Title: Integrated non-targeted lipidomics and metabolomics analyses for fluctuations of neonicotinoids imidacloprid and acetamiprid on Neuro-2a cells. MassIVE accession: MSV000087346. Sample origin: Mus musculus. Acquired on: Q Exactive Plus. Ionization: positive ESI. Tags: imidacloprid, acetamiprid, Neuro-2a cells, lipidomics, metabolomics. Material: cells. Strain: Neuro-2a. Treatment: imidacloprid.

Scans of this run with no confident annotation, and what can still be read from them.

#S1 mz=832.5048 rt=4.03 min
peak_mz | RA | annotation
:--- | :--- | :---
87.0447 | 212 | C4H7O2+
89.0603 | 999 | C4H9O2+
105.0704 | 795 | C8H9+
121.0651 | 814 | C8H9O+
131.0856 | 114 | C10H11+
133.0862 | 490 | C6H13O3+
147.0806 | 185 | C10H11O+
149.0963 | 84 | C10H13O+
177.1124 | 59 | C8H17O4+
269.1538 | 73 | C18H21O2+
Call: Likely formula C42H70O15 ([M+NH4]+, ion C42H74NO15+).

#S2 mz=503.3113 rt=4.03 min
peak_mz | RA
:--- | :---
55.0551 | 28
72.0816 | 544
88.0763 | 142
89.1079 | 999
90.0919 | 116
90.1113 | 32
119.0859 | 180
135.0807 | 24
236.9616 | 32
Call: Fragments with one fitting formula: 119.0859 C9H11+, 90.0919 C4H12NO+, 89.1079 C4H13N2+, 88.0763 C4H10NO+, 72.0816 C4H10N+. Tentative formulas, best first: C28H43N2O6+ (81% of fragment height).

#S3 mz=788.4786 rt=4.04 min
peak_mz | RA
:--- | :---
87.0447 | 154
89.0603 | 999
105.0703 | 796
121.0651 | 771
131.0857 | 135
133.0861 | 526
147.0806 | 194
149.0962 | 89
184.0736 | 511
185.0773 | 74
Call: Fragments with one fitting formula: 133.0861 C6H13O3+, 131.0857 C10H11+, 121.0651 C8H9O+, 105.0703 C8H9+, 89.0603 C4H9O2+, 87.0447 C4H7O2+. Often a marker: 133.0861 (polyethylene glycol unit), 89.0603 (polyethylene glycol unit); isomers are possible.

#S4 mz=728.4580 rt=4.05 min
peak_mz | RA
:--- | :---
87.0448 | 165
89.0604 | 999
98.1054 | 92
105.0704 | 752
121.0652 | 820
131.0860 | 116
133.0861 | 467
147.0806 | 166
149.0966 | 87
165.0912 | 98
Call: Fragments with one fitting formula: 149.0966 C10H13O+, 133.0861 C6H13O3+, 131.0860 C10H11+, 121.0652 C8H9O+, 105.0704 C8H9+, 89.0604 C4H9O2+, 87.0448 C4H7O2+. Often a marker: 133.0861 (polyethylene glycol unit), 89.0604 (polyethylene glycol unit); isomers are possible.

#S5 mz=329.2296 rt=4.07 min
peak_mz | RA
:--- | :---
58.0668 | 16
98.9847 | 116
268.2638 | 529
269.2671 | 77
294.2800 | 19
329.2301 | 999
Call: The ion is C16H34NaO5+. This ion alone may not settle the call.

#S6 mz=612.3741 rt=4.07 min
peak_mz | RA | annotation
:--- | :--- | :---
87.0447 | 101 | C4H7O2+
89.0603 | 999 | C4H9O2+
105.0704 | 872 | C8H9+
121.0652 | 869 | C8H9O+
131.0859 | 84 | C10H11+
133.0862 | 578 | C6H13O3+
147.0805 | 148 | C10H11O+
149.0961 | 86 | C10H13O+
165.0916 | 116 | C10H13O2+
269.1543 | 87 | C18H21O2+
Call: Likely formula C32H50O10 ([M+NH4]+, ion C32H54NO10+).
Chance of each structure for C32H50O10 [M+NH4]+: CC(c1ccccc1)c1ccc(OCCOCCOCCOCCOCCOCCOCCOCCOCCO)cc1 (in silico) (0.09) | OCCOCCOCCOCCOCCOCCOCCOCCOCCOc1ccccc1CCc1ccccc1 (in silico) (0.03) | none of these (0.88)

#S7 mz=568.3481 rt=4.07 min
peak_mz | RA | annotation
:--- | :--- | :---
87.0448 | 106 | C4H7O2+
89.0604 | 999 | C4H9O2+
105.0704 | 816 | C8H9+
119.0500 | 70 | C8H7O+
121.0652 | 988 | C8H9O+
131.0859 | 93 | C10H11+
133.0862 | 602 | C6H13O3+
147.0805 | 132 | C10H11O+
165.0913 | 183 | C10H13O2+
269.1545 | 115 | C18H21O2+
Call: Likely formula C30H46O9 ([M+NH4]+, ion C30H50NO9+).
Chance of each structure for C30H46O9 [M+NH4]+: CC(c1ccccc1)c1ccc(OCCOCCOCCOCCOCCOCCOCCOCCO)cc1 (in silico) (0.10) | none of these (0.90)

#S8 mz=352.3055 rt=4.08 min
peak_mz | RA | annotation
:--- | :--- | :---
57.0707 | 110 | C4H9+
59.0500 | 999 | C3H7O+
95.0860 | 141 | C7H11+
99.0923 | 119 | 
115.1122 | 397 | C7H15O+
117.0913 | 177 | C6H13O2+
173.1538 | 190 | C10H21O2+ (loss of C8H21NO3)
280.3003 | 190 | 
292.2638 | 160 | 
316.2769 | 289 | 
Call: Best ion formula, uncertain: C18H42NO5+. The call may need more than this one scan.

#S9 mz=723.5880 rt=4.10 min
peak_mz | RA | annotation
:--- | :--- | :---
84.0814 | 49 | C5H10N+
102.0919 | 999 | C5H12NO+
123.1172 | 156 | C9H15+
128.1073 | 57 | C7H14NO+
184.1700 | 84 | C11H22NO+
283.2629 | 89 | 
302.1967 | 116 | C15H28NO5+
340.3213 | 763 | C21H42NO2+
341.3245 | 114 | 
723.5886 | 53 | precursor
Call: Best ion formula, uncertain: C42H79N2O7+.

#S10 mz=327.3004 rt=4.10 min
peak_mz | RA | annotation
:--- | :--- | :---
58.0660 | 226 | C3H8N+
70.0659 | 229 | C4H8N+
71.0612 | 141 | C3H7N2+
74.0608 | 422 | C3H8NO+
86.0607 | 245 | C4H8NO+
98.9847 | 988 | 
99.0922 | 999 | C5H11N2+
117.1027 | 468 | C5H13N2O+
282.2794 | 107 | C18H36NO+ (loss of CH3NO)
327.3019 | 112 | precursor
Call: Best ion formula, uncertain: C19H39N2O2+.

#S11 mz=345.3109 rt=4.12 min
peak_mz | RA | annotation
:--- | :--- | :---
58.0660 | 270 | C3H8N+
59.0738 | 885 | 
214.2167 | 309 | C13H28NO+ (loss of C6H13NO2)
228.2324 | 999 | C14H30NO+ (loss of C5H11NO2)
242.2480 | 431 | C15H32NO+ (loss of C4H9NO2)
256.2638 | 218 | C16H34NO+ (loss of C3H7NO2)
282.3153 | 357 | 
283.2831 | 347 | 
284.2946 | 223 | 
313.2934 | 162 | 
Call: Best ion formula, uncertain: C19H41N2O3+. This ion alone may not settle the call.

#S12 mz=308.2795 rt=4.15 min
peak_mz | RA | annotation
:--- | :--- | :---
57.0708 | 376 | C4H9+
59.0500 | 667 | C3H7O+
71.0864 | 297 | C5H11+
81.0707 | 220 | C6H9+
89.0603 | 999 | 
95.0861 | 399 | C7H11+
107.0858 | 217 | C8H11+
109.1016 | 304 | C8H13+ (loss of C8H25NO4)
133.0862 | 366 | 
195.1219 | 207 | 
Call: Best ion formula, uncertain: C16H38NO4+. The call may need more than this one scan.
Chance of each structure for C16H34O4 [M+NH4]+: 2-[2-(2-decoxyethoxy)ethoxy]ethanol, CCCCCCCCCCOCCOCCOCCO (0.14) | none of these (0.86)

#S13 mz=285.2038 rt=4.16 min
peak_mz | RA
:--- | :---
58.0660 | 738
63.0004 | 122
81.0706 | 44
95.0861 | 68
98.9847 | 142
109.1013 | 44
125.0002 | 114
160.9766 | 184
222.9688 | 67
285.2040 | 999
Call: Fragments with one fitting formula: 81.0706 C6H9+, 58.0660 C3H8N+.

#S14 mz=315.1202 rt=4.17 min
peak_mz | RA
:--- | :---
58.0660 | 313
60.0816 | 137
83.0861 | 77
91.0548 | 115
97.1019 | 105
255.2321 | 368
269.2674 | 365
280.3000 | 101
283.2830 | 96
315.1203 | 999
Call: Fragments with one fitting formula: 97.1019 C7H13+, 91.0548 C7H7+, 83.0861 C6H11+, 60.0816 C3H10N+, 58.0660 C3H8N+. Often a marker: 91.0548 (benzyl or tropylium); isomers are possible.

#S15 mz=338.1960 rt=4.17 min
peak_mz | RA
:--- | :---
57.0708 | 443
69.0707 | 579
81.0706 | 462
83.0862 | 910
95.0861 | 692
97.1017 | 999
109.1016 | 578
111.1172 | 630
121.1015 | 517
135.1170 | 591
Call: Mass differences fit C8H13NO5 to 135.1170. Tentative formulas, best first: C18H28NO5+ (96% of fragment height). Assuming C18H28NO5+: main product ions: 135.1170 C10H15+, 121.1015 C9H13+, 111.1172 C8H15+, 109.1016 C8H13+, 97.1017 C7H13+, 95.0861 C7H11+, 83.0862 C6H11+, 81.0706 C6H9+, 69.0707 C5H9+, 57.0708 C4H9+.

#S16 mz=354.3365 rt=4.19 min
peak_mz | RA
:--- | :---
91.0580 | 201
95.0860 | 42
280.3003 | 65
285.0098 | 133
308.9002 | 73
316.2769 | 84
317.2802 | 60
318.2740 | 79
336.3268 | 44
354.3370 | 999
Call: Best ion formula, uncertain: C22H44NO2+.

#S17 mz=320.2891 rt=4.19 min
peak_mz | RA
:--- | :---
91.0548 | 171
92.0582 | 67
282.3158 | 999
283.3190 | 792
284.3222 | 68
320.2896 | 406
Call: Best ion formula, uncertain: C19H41ClN+. What was isolated is the M+2 isotope of that ion.

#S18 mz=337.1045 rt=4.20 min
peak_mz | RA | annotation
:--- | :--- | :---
69.0706 | 512 | C5H9+
81.0706 | 679 | C6H9+
83.0862 | 943 | C6H11+
95.0861 | 921 | C7H11+
97.1017 | 999 | C7H13+
109.1016 | 653 | C8H13+
111.1172 | 562 | 
121.1014 | 540 | C9H13+
135.1171 | 571 | C10H15+
337.1054 | 454 | precursor
Call: Best ion formula, uncertain: C18H18NaO5+. The call may need more than this one scan.
Chance of each structure for C18H18O5 [M+Na]+: Diethylene glycol dibenzoate, O=C(OCCOCCOC(=O)c1ccccc1)c1ccccc1 (0.45) | none of these (0.55)

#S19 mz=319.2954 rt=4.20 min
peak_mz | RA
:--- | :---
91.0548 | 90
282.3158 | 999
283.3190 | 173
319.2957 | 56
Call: The ion is C19H41ClN+. What was isolated is the M+1 isotope of that ion.

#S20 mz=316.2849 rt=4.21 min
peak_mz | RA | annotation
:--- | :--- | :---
91.0548 | 420 | C7H7+
95.0861 | 60 | C7H11+
109.1017 | 49 | C8H13+
121.1015 | 36 | 
255.2321 | 999 | C16H31O2+ (loss of C2H7NO)
256.2350 | 154 | 
256.2633 | 65 | 
280.2999 | 82 | 
282.3155 | 56 | 
298.3024 | 56 | 
Call: Likely formula C18H34O3 ([M+NH4]+, ion C18H38NO3+).

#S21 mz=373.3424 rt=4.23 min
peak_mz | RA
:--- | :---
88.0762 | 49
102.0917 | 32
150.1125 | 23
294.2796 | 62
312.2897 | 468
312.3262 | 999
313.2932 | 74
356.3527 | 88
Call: Tentative formulas, best first: C21H45N2O3+ (80% of fragment height). Assuming C21H45N2O3+: fragment formulas: 312.3262 C20H42NO+, 312.2897 C19H38NO2+, 294.2796 C19H36NO+, 88.0762 C4H10NO+.

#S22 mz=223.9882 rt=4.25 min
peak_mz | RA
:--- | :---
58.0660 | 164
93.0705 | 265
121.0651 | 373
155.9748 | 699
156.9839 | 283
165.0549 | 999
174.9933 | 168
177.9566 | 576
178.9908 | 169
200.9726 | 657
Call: Not annotated.

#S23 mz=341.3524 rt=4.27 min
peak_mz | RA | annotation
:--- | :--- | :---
296.2951 | 999 | C19H38NO+ (loss of C2H7N)
297.2985 | 177 | 
341.3530 | 338 | precursor
Call: Likely N-[3-(dimethylamino)propyl]hexadecanamide, CCCCCCCCCCCCCCCC(=O)NCCCN(C)C or a close isomer (C21H44N2O, [M+H]+).
Chance of each structure for C21H44N2O [M+H]+: N-[3-(dimethylamino)propyl]hexadecanamide, CCCCCCCCCCCCCCCC(=O)NCCCN(C)C (0.71) | none of these (0.29)

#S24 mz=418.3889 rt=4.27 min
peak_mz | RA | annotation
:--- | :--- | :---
119.0859 | 19 | 
120.0891 | 16 | 
132.1021 | 18 | 
149.0234 | 19 | 
312.3261 | 81 | C20H42NO+ (loss of C4H10O3)
322.3110 | 82 | C21H40NO+ (loss of C3H12O3)
356.3163 | 37 | C21H42NO3+ (loss of C3H10O)
356.3526 | 488 | C22H46NO2+ (loss of C2H6O2)
357.3563 | 85 | 
418.3894 | 999 | precursor
Call: Best ion formula, uncertain: C24H52NO4+. This ion alone may not settle the call.

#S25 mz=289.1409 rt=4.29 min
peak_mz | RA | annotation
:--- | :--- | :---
81.0705 | 39 | C6H9+
95.0861 | 38 | C7H11+ (loss of C8H11NaO4)
98.9846 | 43 | 
109.1015 | 38 | C8H13+ (loss of C7H9NaO4)
124.9999 | 35 | 
162.9738 | 45 | 
177.1279 | 32 | C12H17O+ (loss of C3H5NaO3)
243.1749 | 40 | 
271.1703 | 37 | 
289.1412 | 999 | precursor
Call: Best ion formula, uncertain: C15H22NaO4+.

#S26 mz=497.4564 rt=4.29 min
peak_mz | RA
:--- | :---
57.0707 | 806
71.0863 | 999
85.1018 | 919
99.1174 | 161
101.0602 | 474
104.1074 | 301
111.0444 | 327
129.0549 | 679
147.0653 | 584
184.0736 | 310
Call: Fragments with one fitting formula: 129.0549 C6H9O3+, 111.0444 C6H7O2+, 104.1074 C5H14NO+, 101.0602 C5H9O2+, 99.1174 C7H15+, 85.1018 C6H13+, 71.0863 C5H11+, 57.0707 C4H9+. Often a marker: 104.1074 (choline); isomers are possible.

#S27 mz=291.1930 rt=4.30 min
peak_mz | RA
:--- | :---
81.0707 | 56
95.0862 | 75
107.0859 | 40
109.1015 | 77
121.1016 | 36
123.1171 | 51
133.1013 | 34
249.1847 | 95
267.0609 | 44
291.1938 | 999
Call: Fragments with one fitting formula: 123.1171 C9H15+, 121.1016 C9H13+, 109.1015 C8H13+, 107.0859 C8H11+, 95.0862 C7H11+, 81.0707 C6H9+.

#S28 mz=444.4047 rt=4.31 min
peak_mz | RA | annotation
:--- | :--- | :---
73.0293 | 34 | C3H5O2+
89.0602 | 27 | 
132.1021 | 52 | C6H14NO2+
189.0160 | 26 | 
338.3416 | 123 | C22H44NO+ (loss of C4H10O3)
339.3444 | 23 | 
382.3681 | 491 | C24H48NO2+ (loss of C2H6O2)
383.3715 | 103 | 
415.2009 | 22 | 
444.4051 | 999 | precursor
Call: [M+H]+ of C26H53NO4; a weak lead is CCCCCCCCC=CCCCCCCCCN(CCOCCO)CCOCCO or something close to it. Class: Organonitrogen compounds.
Chance of each structure for C26H53NO4 [M+H]+: CCCCCCCCC=CCCCCCCCCN(CCOCCO)CCOCCO (0.63) | CCCCCCCCC=CCCCCCCCCN(C(C)OCCO)C(C)OCCO (0.05) | none of these (0.32)

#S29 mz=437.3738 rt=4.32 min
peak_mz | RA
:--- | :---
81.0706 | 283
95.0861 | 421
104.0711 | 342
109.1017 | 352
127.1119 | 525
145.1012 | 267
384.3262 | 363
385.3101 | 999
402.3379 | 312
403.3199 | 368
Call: Mass differences fit H2O + NH3 to 402.3379. Fragments with one fitting formula: 145.1012 C11H13+, 127.1119 C8H15O+, 109.1017 C8H13+, 104.0711 C4H10NO2+, 95.0861 C7H11+, 81.0706 C6H9+. Tentative formulas, best first: C26H49N2O3+ (73% of fragment height).

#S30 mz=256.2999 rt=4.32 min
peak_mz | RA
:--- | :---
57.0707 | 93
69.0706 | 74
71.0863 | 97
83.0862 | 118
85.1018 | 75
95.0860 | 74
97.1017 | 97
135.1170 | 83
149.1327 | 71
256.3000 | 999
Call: Best ion formula, uncertain: C17H38N+.
